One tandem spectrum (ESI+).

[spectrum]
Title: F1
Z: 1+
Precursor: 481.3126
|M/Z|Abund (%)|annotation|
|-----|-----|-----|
|81.070|60|C6H9+|
|95.086|48|C7H11+|
|99.080|46|C6H11O+|
|107.086|57|C8H11+|
|109.101|100|C8H13+|
|121.101|44||
|163.112|49|C11H15O+|
|180.102|57||
|427.284|65|C27H39O4+ (3 H2O lost)|
|445.293|80|C27H41O5+ (2 H2O lost)|
Interpretation: Ion formula probably C27H45O7+. This ion alone may not settle the call. Retention time: 3.1 min.

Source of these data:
Source: Rattus norvegicus
Mass spectrometer: Q Exactive
Material: feces
Title: ONR RatStudy
Repository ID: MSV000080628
